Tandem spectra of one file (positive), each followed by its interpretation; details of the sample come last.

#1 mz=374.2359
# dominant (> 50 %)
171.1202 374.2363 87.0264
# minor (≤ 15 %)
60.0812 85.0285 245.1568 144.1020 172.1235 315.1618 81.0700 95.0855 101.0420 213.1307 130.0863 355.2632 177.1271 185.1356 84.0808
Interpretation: Tentative formulas, best first: C19H36NO4S+, score 0.89. If right, neutral C19H35NO4S, [M+H]+. If C19H36NO4S+: peaks explained: 315.1618 C16H27O4S+, 245.1568 C13H25O2S+, 171.1202 C10H19S+, 144.1020 C7H14NO2+, 87.0264 C4H7S+, 85.0285 C4H5O2+, 60.0812 C3H10N+. Retention time: 313 s.

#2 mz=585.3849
# dominant (> 50 %)
171.1380 [C10H19O2+]
# minor (≤ 15 %)
89.0598 [C4H9O2+] 85.0285 [C4H5O2+] 133.0860 172.1414 57.0704 [C4H9+] 162.1127 144.1021 81.0701 87.0442 60.0812 177.1122 109.1011 130.0863 67.0545 241.1799 95.0854 127.1116
Interpretation: [M+H]+ of C28H56O12; best candidate, uncertain: CCCCCCCC(=O)OCCOCCOCCOCCOCCOCCOCCOCCOCCOCCO. Retention time: 316 s.
Structure candidates for C28H56O12 [M+H]+, most likely first: CCCCCCCC(=O)OCCOCCOCCOCCOCCOCCOCCOCCOCCOCCO, p=53%; CCCCC(CC)C(=O)OCCOCCOCCOCCOCCOCCOCCOCCOCCOCCO, p=11%; none of these, p=36%

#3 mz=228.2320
# dominant (> 50 %)
228.2322 [C14H30NO+ precursor]
# minor (≤ 15 %)
95.0855 [C7H11+] 81.0700 [C6H9+] 151.0390 69.0702 [C5H9+] 83.0856 [C6H11+] 109.1011 [C8H13+] 97.1012 [C7H13+] 71.0494 [C4H7O+] 67.0546 [C5H7+] 55.0547 [C4H7+] 105.0335 210.2217 [C14H28N+ loss of H2O] 123.1167 [C9H15+] 57.0703 [C4H9+] 60.0448 [C2H6NO+] 71.0858 [C5H11+] 186.1851 [C11H24NO+ loss of C3H6]
Interpretation: Ion C14H30NO+, likely [M+H]+ of C14H29NO; structure open. Retention time: 343 s.

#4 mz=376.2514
# dominant (> 50 %)
85.0285 [C4H5O2+] 376.2520 [C19H38NO4S+ precursor]
# intermediate (15–50 %)
60.0812 [C3H10N+]
# minor (≤ 15 %)
87.0441 [C4H7O2+] 103.0390 [C4H7O3+] 317.1781 [C16H29O4S+ loss of C3H9N] 187.1515 [C11H23S+] 144.1019 [C7H14NO2+] 173.1358 [C10H21S+] 83.0857 [C6H11+] 97.1012 197.0807 215.1467 163.1481 81.0700 69.0702 86.0318 55.0547
Interpretation: Ion C19H38NO4S+, likely [M+H]+ of C19H37NO4S; structure open. Retention time: 347 s.

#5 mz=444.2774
# dominant (> 50 %)
85.0285 [C4H5O2+] 444.2774 [C23H42NO5S+ precursor]
# intermediate (15–50 %)
60.0812 [C3H10N+] 95.0855 [C7H11+] 109.1012 [C8H13+] 81.0700 [C6H9+]
# minor (≤ 15 %)
144.1020 [C7H14NO2+] 207.1745 [C14H23O+] 189.1638 [C14H21+] 67.0546 [C5H7+] 83.0856 [C6H11+] 165.0911 [C10H13O2+] 309.2050 [C18H29O4+] 123.1168 [C9H15+] 133.1012 69.0702 [C5H9+] 107.0855 [C8H11+] 119.0855 [C9H11+]
Interpretation: Tentative composition C23H42NO5S+. Retention time: 349 s.

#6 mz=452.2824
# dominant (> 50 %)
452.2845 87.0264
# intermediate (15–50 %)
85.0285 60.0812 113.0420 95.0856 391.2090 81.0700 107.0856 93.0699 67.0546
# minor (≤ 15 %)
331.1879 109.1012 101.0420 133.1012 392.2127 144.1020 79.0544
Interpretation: Tentative formulas, best first: C25H42NO4S+, score 0.67. If C25H42NO4S+: peaks explained: 144.1020 C7H14NO2+, 113.0420 C6H9S+, 109.1012 C8H13+, 107.0856 C8H11+, 101.0420 C5H9S+, 95.0856 C7H11+, 93.0699 C7H9+, 87.0264 C4H7S+, 85.0285 C4H5O2+, 81.0700 C6H9+, 79.0544 C6H7+, 67.0546 C5H7+, 60.0812 C3H10N+. Retention time: 363 s.

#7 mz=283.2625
# dominant (> 50 %)
242.2478 219.2108 [C16H27+ loss of C2H8O2] 83.0856 [C6H11+] 89.0597 69.0702 [C5H9+] 81.0700 [C6H9+] 97.1012 [C7H13+] 135.1167 [C10H15+] 121.1011 [C9H13+]
# intermediate (15–50 %)
57.0703 [C4H9+] 237.2211 [C16H29O+ loss of C2H6O] 149.1325 [C11H17+] 95.0855 [C7H11+] 71.0858 [C5H11+] 107.0855 [C8H11+] 109.1012 [C8H13+] 163.1481 93.0699 [C7H9+]
Interpretation: The ion is C18H35O2+. Retention time: 445 s.

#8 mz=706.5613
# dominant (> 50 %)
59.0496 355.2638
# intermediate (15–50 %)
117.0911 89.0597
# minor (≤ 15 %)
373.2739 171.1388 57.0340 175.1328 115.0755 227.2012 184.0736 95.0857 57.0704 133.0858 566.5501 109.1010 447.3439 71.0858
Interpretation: Tentative formulas, best first: C42H76NO7+, score 0.86. If right, neutral C42H75NO7, [M+H]+. If C42H76NO7+: fragments: 566.5501 C36H72NO3+, 373.2739 C24H37O3+, 355.2638 C24H35O2+, 227.2012 C14H27O2+, 175.1328 C9H19O3+, 171.1388 C10H19O2+, 117.0911 C6H13O2+, 115.0755 C6H11O2+, 109.1010 C8H13+, 95.0857 C7H11+, 59.0496 C3H7O+, 57.0704 C4H9+, 57.0340 C3H5O+. Retention time: 510 s.

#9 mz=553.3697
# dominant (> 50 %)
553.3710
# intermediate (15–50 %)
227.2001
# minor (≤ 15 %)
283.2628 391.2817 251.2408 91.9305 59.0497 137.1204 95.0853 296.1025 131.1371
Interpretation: Fragments with one fitting formula: 95.0853 C7H11+, 59.0497 C3H7O+. Retention time: 512 s.

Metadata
Organism or sample type: Homo sapiens
Instrument: Q Exactive
Study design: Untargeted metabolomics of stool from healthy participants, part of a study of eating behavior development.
Extract: ethanol-water (9:1)
Method: C18 RP-UHPLC, Q Exactive, positive mode
Clinical group: healthy
Material: stool
Dataset: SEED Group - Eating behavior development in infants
Tags: Metabolomics
MassIVE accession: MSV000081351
